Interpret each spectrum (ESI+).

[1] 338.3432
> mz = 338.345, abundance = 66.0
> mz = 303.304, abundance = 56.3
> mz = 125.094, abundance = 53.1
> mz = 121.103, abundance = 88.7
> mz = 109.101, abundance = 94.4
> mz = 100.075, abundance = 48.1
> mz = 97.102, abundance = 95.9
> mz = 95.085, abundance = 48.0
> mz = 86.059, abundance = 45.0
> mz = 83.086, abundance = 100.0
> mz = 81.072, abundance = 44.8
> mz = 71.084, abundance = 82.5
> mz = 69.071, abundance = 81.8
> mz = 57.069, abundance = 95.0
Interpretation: Neutral losses: H2O + NH3 to 303.304. Ranked ion formulas (unconfirmed): C22H44NO+ (76% of fragment height). If right, neutral C22H43NO, [M+H]+. Assuming C22H44NO+: fragment formulas: 97.102 C7H13+, 83.086 C6H11+. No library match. tR 1014 s.

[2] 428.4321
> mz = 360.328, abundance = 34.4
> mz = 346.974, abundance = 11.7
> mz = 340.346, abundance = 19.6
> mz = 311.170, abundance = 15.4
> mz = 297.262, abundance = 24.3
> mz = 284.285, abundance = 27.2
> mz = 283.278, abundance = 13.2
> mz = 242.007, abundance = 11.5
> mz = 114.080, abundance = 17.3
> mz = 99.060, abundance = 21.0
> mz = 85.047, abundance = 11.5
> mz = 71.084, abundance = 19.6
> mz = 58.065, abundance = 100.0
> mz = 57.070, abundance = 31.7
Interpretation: No confident formula. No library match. tR 1015 s.

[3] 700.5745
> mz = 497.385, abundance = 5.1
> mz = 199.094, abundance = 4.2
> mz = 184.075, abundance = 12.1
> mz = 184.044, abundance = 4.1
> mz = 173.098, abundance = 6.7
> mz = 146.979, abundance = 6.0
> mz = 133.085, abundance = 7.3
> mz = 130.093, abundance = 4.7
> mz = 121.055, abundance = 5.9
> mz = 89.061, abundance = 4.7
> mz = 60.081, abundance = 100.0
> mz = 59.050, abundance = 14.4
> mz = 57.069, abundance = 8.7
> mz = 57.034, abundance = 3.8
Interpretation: Best ion formula, uncertain: C40H78NO8+. Estimated probability 0.53. tR 1017 s.

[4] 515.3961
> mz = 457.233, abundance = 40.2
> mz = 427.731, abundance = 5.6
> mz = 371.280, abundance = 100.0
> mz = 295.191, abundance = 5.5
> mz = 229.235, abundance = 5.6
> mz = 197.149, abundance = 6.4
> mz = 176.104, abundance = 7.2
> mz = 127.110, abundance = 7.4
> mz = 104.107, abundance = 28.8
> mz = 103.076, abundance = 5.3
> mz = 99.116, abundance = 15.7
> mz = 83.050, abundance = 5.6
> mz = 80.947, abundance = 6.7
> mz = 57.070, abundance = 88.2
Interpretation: Best ion formula, uncertain: C29H55O7+. Another ion of the same compound would help confirm this. Estimated probability 0.74. tR 1017 s.

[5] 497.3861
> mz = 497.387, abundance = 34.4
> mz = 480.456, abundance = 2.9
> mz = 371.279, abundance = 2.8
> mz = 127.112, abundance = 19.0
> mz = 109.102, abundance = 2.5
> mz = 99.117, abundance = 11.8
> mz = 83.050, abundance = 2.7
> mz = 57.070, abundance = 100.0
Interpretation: Tentatively CCCCC(CC)C(=O)OCC(CO)(COC(=O)C(CC)CCCC)COC(=O)C(CC)CCCC or a related isomer (C29H54O7, [M+H-H2O]+). Estimated probability 0.51. tR 1017 s.
Ranked candidates for C29H54O7 [M+H-H2O]+: CCCCC(CC)C(=O)OCC(CO)(COC(=O)C(CC)CCCC)COC(=O)C(CC)CCCC 0.30; CCCC(CCC)C(=O)OCC(CO)(COC(=O)C(CCC)CCC)COC(=O)C(CCC)CCC (in silico) 0.05; other 0.65

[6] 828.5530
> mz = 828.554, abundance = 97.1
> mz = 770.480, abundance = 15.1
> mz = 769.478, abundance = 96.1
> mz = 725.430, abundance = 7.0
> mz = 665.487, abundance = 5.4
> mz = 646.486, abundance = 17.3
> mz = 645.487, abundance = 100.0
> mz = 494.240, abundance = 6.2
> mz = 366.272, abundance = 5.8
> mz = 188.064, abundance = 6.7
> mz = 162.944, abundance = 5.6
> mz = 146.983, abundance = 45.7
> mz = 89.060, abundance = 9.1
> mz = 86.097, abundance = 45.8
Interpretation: Neutral losses: C3H9N to 769.478. Assigned ions: 769.478 C43H71NaO8P+, 162.944 C3O6P+, 146.983 C2H5NaO4P+, 86.097 C5H12N+. C46H80NNaO8P+; most likely C46H80NO8P as [M+Na]+. No structure assigned. Likely class: Glycerophospholipids. Estimated probability 0.84. tR 1018 s.

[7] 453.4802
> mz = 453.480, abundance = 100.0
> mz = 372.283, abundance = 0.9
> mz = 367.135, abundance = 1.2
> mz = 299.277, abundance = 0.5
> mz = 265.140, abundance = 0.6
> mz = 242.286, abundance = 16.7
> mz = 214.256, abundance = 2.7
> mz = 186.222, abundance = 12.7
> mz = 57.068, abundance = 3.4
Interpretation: Likely 1-dodecyl-3-hexadecylurea, CCCCCCCCCCCCCCCCNC(=O)NCCCCCCCCCCCC or a close isomer (C29H60N2O, [M+H]+). Likely class: Organic carbonic acids and derivatives. Estimated probability 0.75. tR 1019 s.
Ranked candidates for C29H60N2O [M+H]+: 1-dodecyl-3-hexadecylurea, CCCCCCCCCCCCCCCCNC(=O)NCCCCCCCCCCCC 0.75; other 0.25

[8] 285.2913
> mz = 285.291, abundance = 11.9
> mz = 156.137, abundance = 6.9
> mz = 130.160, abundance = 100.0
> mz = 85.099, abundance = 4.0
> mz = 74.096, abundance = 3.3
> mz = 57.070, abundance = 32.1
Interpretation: [M+H]+ of C17H36N2O, probably 1,1,3,3-Tetrabutylurea, CCCCN(CCCC)C(O)=[N+](CCCC)CCCC. Estimated probability 0.72. tR 1019 s.
Ranked candidates for C17H37N2O [M+H]+: 1,1,3,3-Tetrabutylurea, CCCCN(CCCC)C(O)=[N+](CCCC)CCCC 0.72; other 0.28

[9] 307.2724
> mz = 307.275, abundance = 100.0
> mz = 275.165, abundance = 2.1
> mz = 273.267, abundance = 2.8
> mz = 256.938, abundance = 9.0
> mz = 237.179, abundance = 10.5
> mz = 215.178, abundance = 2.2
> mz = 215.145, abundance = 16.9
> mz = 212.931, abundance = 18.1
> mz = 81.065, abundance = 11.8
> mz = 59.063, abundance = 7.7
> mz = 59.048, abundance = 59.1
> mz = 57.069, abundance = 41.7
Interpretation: Tentatively 1,1,3,3-Tetrabutylurea, CCCCN(CCCC)C(O)=[N+](CCCC)CCCC (C17H36N2O, [M+Na]+). Another ion of the same compound would help confirm this. Estimated probability 0.67. tR 1021 s.

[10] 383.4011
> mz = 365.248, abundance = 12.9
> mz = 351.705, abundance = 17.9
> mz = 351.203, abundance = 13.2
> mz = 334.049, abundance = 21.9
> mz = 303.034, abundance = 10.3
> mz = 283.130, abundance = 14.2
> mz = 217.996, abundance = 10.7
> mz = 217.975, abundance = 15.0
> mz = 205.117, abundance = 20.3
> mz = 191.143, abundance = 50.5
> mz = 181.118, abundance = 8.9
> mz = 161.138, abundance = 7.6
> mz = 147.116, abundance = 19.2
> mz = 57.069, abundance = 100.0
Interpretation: Assigned ions: 147.116 C11H15+, 57.069 C4H9+. Best ion formula, uncertain: C24H51N2O+. tR 1026 s.

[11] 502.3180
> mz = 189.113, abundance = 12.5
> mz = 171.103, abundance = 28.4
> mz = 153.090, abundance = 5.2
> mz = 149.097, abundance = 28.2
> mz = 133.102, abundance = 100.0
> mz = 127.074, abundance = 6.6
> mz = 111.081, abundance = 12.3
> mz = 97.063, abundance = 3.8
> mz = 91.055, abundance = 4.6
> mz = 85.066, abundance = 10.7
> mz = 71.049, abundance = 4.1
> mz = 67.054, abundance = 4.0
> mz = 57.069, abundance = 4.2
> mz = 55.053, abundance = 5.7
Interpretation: [M+NH4]+ of C29H40O6, probably CCCc1ccc(C2OC(C(O)CO)C3OC(c4ccc(CCC)cc4)OC(CCC)C3O2)cc1. Likely class: Benzene and substituted derivatives. Estimated probability 0.78. tR 1027 s.
Ranked candidates for C29H40O6 [M+NH4]+: CCCc1ccc(C2OC(C(O)CO)C3OC(c4ccc(CCC)cc4)OC(CCC)C3O2)cc1 0.78; other 0.22

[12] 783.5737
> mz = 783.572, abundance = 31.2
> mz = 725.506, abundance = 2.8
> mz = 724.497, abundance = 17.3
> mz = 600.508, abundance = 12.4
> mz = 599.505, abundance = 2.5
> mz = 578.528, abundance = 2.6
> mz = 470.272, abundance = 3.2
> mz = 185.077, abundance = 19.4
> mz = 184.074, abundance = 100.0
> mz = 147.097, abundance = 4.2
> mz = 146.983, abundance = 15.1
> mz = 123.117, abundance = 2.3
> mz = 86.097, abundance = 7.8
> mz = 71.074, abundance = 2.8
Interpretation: Neutral losses: C3H9N to 724.497. Best ion formula, uncertain: C42H82NNaO8P+. The selected precursor is its M+1 isotope peak. Estimated probability 0.51. tR 1028 s.

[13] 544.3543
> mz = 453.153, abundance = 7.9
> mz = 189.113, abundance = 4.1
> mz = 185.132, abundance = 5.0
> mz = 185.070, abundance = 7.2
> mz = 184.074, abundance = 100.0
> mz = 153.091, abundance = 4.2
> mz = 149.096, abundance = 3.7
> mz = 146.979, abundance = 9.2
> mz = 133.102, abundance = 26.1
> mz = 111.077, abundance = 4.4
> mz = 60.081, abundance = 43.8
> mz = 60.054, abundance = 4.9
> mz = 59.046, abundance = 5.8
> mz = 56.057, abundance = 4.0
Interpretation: No confident formula. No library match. tR 1029 s.

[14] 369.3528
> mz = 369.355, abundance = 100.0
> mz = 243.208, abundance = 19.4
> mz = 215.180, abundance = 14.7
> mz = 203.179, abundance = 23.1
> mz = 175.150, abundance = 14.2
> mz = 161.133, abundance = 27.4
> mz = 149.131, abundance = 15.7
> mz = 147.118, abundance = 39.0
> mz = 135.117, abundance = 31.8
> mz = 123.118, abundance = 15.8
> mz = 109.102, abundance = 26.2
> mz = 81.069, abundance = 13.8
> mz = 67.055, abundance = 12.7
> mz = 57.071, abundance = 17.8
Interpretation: No confident formula. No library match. tR 1033 s.

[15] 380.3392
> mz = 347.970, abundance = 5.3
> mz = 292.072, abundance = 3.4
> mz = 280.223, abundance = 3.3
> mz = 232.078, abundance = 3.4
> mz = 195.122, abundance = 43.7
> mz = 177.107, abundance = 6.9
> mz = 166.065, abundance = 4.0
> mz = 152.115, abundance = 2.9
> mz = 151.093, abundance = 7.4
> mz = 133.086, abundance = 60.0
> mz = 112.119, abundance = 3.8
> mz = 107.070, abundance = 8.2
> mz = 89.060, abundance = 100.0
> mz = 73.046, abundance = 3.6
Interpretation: Main product ions: 195.122 C8H19O5+, 107.070 C4H11O3+. Tentatively 3,6,9,12-Tetraoxatetracosan-1-ol, CCCCCCCCCCCCOCCOCCOCCOCCO or a related isomer (C20H42O5, [M+NH4]+). Estimated probability 0.67. tR 1035 s.
Ranked candidates for C20H42O5 [M+NH4]+: 3,6,9,12-Tetraoxatetracosan-1-ol, CCCCCCCCCCCCOCCOCCOCCOCCO 0.67; 2-[2-[2-(2-dodecan-2-yloxyethoxy)ethoxy]ethoxy]ethanol, CCCCCCCCCCC(C)OCCOCCOCCOCCO 0.09; 2-[2-[2-(2-dodecan-3-yloxyethoxy)ethoxy]ethoxy]ethanol, CCCCCCCCCC(CC)OCCOCCOCCOCCO 0.06; other 0.18

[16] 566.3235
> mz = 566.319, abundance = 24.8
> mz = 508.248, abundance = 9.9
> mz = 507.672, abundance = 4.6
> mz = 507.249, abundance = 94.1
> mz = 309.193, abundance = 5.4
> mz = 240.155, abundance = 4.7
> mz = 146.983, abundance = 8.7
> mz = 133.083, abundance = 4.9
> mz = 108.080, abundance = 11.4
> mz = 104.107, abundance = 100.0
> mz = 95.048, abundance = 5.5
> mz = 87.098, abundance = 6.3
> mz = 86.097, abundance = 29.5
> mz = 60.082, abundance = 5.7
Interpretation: Neutral losses: C3H9N to 507.249. Likely the lipid LPC 20:4 (C28H50NO7P, [M+Na]+). Estimated probability 0.84. tR 1035 s.

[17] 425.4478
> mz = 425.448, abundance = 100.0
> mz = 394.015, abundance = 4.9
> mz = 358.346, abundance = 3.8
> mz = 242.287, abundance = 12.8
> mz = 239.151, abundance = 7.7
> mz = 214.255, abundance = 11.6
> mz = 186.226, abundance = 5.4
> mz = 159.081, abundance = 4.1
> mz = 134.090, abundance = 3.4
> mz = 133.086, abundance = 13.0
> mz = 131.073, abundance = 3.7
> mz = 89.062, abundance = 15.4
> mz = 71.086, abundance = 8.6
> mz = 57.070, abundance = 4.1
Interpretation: The ion is C27H57N2O+. A better scan would help confirm this. tR 1036 s.

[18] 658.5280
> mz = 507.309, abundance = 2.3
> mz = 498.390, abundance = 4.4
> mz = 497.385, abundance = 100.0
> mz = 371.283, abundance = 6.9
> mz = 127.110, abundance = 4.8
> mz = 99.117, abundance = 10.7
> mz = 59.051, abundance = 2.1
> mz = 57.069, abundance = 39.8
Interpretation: C37H72NO8+; most likely C37H68O8 as [M+NH4]+. No structure assigned. Likely class: Carboxylic acids and derivatives. Estimated probability 0.89. tR 1037 s.
Ranked candidates for C37H68O8 [M+NH4]+: CCCCC(CC)C(=O)OCC(COC(=O)C(CC)CCCC)(COC(=O)C(CC)CCCC)COC(=O)C(CC)CCCC 0.43; CCCC(CCC)C(=O)OCC(COC(=O)C(CCC)CCC)(COC(=O)C(CCC)CCC)COC(=O)C(CCC)CCC 0.13; CC(C)C(C(=O)OCC(COC(=O)C(C(C)C)C(C)C)(COC(=O)C(C(C)C)C(C)C)COC(=O)C(C(C)C)C(C)C)C(C)C 0.05; [3-octanoyloxy-2,2-bis(octanoyloxymethyl)propyl] octanoate, CCCCCCCC(=O)OCC(COC(=O)CCCCCCC)(COC(=O)CCCCCCC)COC(=O)CCCCCCC 0.04; other 0.35

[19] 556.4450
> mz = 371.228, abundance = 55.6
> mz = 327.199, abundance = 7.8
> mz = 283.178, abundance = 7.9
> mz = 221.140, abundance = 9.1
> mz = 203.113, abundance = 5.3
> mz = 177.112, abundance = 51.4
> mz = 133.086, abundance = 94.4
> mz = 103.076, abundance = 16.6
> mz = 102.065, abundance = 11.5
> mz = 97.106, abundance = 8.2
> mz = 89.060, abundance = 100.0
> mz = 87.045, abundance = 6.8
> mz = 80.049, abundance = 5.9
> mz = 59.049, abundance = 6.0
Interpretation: Likely Octaethylene glycol monododecyl ether, CCCCCCCCCCCCOCCOCCOCCOCCOCCOCCOCCOCCO or a close isomer (C28H58O9, [M+NH4]+). Likely class: Organooxygen compounds. Estimated probability 0.72. tR 1038 s.
Ranked candidates for C28H58O9 [M+NH4]+: Octaethylene glycol monododecyl ether, CCCCCCCCCCCCOCCOCCOCCOCCOCCOCCOCCOCCO 0.72; other 0.28

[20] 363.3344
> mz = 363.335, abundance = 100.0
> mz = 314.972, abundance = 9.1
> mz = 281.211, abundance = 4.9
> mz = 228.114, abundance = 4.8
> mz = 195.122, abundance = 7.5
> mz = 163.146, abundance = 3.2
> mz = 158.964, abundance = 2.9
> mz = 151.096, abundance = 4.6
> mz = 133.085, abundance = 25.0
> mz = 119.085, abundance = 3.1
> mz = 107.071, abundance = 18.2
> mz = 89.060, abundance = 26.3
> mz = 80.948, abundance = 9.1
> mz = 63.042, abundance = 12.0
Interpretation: The ion is C21H44N2NaO+. Another ion of the same compound would help confirm this. tR 1038 s.

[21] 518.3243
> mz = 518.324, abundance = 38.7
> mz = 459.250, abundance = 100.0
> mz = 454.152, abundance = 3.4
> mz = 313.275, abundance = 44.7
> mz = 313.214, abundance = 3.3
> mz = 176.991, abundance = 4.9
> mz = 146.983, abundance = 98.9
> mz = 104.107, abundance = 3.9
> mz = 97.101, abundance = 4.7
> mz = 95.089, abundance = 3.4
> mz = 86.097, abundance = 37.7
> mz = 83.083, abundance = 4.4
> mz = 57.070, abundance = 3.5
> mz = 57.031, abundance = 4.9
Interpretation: Neutral losses: C3H9N to 459.250. A weak lead: LPC 16:0, C24H50NO7P, [M+Na]+. Estimated probability 0.70. tR 1042 s.

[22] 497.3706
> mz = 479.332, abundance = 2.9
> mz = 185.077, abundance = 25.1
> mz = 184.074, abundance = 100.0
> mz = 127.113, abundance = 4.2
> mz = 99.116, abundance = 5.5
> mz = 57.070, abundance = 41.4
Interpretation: No confident formula. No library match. tR 1043 s.

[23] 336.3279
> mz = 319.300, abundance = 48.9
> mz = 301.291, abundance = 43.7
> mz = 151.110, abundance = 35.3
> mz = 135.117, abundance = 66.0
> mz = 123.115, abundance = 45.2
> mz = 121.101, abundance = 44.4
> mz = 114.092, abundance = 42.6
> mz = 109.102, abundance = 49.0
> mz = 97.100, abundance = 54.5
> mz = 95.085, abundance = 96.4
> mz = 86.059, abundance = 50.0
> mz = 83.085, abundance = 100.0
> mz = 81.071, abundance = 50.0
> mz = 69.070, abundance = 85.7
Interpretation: Neutral losses: NH3 to 319.300, H2O + NH3 to 301.291. The ion is C22H42NO+. Estimated probability 0.97. tR 1044 s.

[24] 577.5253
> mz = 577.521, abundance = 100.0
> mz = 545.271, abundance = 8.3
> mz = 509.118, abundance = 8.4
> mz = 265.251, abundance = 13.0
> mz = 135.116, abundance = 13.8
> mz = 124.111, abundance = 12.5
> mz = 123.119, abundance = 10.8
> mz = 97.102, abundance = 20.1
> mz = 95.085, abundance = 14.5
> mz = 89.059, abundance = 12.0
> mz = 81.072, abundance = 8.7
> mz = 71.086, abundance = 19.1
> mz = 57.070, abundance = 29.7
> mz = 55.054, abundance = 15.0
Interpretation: No confident formula. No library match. tR 1046 s.

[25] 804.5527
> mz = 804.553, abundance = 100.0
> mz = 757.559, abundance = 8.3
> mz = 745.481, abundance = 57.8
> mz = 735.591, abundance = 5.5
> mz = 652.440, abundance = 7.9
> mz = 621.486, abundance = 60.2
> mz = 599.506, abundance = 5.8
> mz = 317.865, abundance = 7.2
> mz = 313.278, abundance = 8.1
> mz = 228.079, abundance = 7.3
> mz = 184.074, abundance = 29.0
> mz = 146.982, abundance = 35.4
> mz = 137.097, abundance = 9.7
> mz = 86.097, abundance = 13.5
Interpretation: Neutral losses: C3H9N to 745.481. Fragments: 745.481 C41H71NaO8P+, 599.506 C39H67O4+, 146.982 C2H5NaO4P+, 137.097 C9H13O+, 86.097 C5H12N+. Likely the lipid PC 36:4 (C44H80NO8P, [M+Na]+). Estimated probability 0.79. tR 1050 s.

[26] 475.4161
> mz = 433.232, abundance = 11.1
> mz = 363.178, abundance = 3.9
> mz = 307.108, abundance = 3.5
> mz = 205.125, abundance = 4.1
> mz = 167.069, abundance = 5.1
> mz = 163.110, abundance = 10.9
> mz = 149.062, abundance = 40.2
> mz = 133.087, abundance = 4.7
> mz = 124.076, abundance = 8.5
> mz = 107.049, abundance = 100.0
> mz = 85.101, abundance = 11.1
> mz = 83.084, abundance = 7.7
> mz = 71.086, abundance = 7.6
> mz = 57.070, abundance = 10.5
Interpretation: Tentatively octadecyl 3-(3-tert-butyl-4-hydroxyphenyl)propanoate, CCCCCCCCCCCCCCCCCCOC(=O)CCc1ccc(O)c(C(C)(C)C)c1 or a related isomer (C31H54O3, [M+H]+). Likely class: Fatty Acyls. A better scan would help confirm this. Estimated probability 0.66. tR 1054 s.
Ranked candidates for C31H54O3 [M+H]+: octadecyl 3-(3-tert-butyl-4-hydroxyphenyl)propanoate, CCCCCCCCCCCCCCCCCCOC(=O)CCc1ccc(O)c(C(C)(C)C)c1 0.66; tetradecyl 3-(3,5-ditert-butyl-4-hydroxyphenyl)propanoate, CCCCCCCCCCCCCCOC(=O)CCc1cc(C(C)(C)C)c(O)c(C(C)(C)C)c1 0.04; other 0.30

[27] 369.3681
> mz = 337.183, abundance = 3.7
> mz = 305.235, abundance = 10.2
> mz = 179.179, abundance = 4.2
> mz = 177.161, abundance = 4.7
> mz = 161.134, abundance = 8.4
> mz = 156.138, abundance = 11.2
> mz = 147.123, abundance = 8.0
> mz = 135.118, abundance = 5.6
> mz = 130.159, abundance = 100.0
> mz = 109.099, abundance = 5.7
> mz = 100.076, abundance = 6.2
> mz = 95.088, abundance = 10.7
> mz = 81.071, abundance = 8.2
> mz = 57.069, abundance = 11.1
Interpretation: No confident formula. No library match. tR 1055 s.

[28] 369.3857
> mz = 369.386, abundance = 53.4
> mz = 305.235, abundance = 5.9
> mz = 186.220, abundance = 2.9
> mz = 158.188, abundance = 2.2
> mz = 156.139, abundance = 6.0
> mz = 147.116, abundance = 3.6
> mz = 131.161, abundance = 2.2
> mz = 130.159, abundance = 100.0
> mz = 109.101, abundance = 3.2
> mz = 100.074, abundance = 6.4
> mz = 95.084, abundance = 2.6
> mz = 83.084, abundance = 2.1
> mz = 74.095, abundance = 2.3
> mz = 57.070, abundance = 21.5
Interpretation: C23H49N2O+; most likely C23H48N2O as [M+H]+. No structure assigned. Likely class: Organic carbonic acids and derivatives. Estimated probability 0.88. tR 1056 s.
Ranked candidates for C23H48N2O [M+H]+: CCCCCCCCCCCCCCNC(=O)N(CCCC)CCCC (in silico) 0.14; other 0.86

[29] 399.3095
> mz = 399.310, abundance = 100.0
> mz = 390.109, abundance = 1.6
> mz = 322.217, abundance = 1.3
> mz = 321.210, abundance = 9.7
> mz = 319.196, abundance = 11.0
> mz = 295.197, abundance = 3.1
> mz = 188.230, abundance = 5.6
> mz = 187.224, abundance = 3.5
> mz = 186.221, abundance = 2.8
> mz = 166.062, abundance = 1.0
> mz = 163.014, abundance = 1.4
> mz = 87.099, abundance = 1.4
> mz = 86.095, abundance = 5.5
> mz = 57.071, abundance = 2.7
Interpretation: No confident formula. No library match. tR 1058 s.

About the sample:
Sample origin: Mus musculus
Mass spectrometer: 6545 Q-TOF LC/MS
Preparation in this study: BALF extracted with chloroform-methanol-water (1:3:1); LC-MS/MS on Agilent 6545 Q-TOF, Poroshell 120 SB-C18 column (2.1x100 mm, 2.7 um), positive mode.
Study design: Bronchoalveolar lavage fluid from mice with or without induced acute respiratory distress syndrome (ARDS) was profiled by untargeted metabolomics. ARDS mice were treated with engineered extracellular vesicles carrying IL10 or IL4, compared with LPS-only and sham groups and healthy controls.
Material: bronchoalveolar lavage fluid
Extract: chloroform-methanol-water (1:3:1)
Health: healthy
Latitude and longitude as deposited: 40.00 N, 83.02 W
Treatment: untreated
Study: Metadata upload MSV000089900 -GNPS - Untargeted metabolomics of mice BALF (treatment of ARDS with engineered EVs) (POSITIVE mode)
Accession: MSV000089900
